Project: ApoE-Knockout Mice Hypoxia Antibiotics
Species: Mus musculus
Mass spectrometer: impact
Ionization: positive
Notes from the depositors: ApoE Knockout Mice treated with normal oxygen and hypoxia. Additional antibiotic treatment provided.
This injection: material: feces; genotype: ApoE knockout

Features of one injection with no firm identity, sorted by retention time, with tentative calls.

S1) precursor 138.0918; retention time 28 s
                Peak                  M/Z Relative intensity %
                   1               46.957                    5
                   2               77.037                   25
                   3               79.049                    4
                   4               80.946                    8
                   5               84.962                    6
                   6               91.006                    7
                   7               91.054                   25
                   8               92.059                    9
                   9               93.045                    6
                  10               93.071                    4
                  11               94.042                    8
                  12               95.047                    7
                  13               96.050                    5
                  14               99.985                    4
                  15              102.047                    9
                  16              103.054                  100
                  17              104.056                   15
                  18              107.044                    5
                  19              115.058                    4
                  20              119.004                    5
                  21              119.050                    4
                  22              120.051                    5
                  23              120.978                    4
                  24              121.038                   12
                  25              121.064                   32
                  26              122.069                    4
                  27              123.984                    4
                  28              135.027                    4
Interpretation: Ion formula probably C8H12NO+. Another ion of the same compound would help confirm this. (p = 0.75).
Assigned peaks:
77.037 = C6H5+ (loss of C2H7NO)
91.054 = C7H7+ (loss of CH5NO)
93.071 = C7H9+ (loss of CH3NO)
103.054 = C8H7+ (loss of H2O + NH3)
121.064 = C8H9O+ (loss of NH3)

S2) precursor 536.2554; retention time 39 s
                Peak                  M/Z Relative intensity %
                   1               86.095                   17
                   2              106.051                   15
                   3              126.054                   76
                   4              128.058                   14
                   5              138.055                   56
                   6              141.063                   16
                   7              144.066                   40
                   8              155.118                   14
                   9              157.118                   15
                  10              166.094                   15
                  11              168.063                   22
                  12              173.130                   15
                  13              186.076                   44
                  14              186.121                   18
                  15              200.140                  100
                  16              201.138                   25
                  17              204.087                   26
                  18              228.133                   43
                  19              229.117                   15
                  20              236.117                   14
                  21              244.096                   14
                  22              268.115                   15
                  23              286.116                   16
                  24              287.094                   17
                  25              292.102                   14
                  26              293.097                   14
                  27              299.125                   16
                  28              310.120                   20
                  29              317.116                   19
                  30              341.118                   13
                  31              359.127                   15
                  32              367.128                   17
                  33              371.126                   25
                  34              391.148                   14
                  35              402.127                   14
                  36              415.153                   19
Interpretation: Small ions: 144.066 C6H10NO3+, 106.051 C3H8NO3+, 86.095 C5H12N+. No formula scored well. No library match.

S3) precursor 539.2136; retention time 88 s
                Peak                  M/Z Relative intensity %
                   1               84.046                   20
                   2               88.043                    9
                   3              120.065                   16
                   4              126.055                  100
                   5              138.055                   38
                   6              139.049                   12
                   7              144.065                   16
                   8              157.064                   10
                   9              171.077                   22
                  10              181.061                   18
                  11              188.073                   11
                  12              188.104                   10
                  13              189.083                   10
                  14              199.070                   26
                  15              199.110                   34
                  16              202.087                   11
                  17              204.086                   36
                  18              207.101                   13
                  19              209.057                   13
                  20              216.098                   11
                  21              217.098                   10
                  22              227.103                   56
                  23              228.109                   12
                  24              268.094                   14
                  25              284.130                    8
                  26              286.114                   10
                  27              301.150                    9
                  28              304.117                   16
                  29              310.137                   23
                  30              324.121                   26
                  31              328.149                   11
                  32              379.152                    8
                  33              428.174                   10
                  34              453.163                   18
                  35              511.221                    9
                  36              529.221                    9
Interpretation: Small ions: 144.065 C6H10NO3+, 120.065 C4H10NO3+, 84.046 C4H6NO+. No formula scored well. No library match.

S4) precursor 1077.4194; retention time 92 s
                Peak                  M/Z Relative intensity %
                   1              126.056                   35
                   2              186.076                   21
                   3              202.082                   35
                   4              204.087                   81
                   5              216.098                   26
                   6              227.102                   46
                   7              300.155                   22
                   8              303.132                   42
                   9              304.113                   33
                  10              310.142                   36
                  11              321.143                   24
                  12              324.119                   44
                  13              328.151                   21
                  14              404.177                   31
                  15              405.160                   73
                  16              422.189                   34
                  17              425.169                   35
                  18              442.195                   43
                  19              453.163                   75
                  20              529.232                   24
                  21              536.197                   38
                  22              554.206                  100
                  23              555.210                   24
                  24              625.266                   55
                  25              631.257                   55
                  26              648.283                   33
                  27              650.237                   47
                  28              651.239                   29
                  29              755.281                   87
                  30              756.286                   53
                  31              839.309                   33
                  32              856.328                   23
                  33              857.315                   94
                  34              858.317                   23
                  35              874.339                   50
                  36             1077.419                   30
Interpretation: Neutral losses: C8H13NO5 to 874.339. Small ions: 126.056 C6H8NO2+. No formula scored well. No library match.

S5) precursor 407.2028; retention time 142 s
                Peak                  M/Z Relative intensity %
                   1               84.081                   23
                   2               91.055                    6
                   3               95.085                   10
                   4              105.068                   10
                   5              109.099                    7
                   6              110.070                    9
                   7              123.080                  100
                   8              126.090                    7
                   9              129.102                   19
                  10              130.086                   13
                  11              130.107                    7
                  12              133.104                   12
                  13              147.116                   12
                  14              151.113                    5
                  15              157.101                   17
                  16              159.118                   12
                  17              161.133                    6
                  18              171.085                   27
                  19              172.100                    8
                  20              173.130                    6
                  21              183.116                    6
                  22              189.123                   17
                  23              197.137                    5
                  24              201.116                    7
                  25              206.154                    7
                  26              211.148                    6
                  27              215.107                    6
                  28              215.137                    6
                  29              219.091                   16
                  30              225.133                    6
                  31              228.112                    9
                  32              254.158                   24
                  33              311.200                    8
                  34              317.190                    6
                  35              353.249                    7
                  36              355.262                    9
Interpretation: Small ions: 161.133 C12H17+, 159.118 C12H15+, 157.101 C12H13+, 91.055 C7H7+, 84.081 C5H10N+. No formula scored well. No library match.

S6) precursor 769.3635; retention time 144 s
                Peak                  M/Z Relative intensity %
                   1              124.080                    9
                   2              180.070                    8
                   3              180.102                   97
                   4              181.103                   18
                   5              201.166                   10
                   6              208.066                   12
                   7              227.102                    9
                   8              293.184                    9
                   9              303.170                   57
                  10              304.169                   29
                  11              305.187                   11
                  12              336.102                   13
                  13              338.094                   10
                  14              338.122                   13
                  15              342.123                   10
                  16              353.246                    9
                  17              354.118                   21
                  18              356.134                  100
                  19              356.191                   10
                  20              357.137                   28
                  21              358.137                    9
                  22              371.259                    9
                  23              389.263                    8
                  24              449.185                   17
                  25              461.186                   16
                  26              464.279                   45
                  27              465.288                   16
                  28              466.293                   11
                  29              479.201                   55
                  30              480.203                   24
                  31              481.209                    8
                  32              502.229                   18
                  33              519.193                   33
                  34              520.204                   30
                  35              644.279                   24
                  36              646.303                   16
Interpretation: Ion formula probably C39H53N4O12+. (p = 0.74).
Assigned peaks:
180.102 = C10H14NO2+
227.102 = C10H15N2O4+
303.170 = C17H23N2O3+
304.169 = C21H22NO+
305.187 = C17H25N2O3+
342.123 = C21H16N3O2+
354.118 = C16H20NO8+
356.134 = C16H22NO8+
356.191 = C14H30NO9+
371.259 = C24H35O3+
389.263 = C19H37N2O6+
502.229 = C23H36NO11+
519.193 = C20H31N4O12+
644.279 = C32H42N3O11+
646.303 = C37H44NO9+
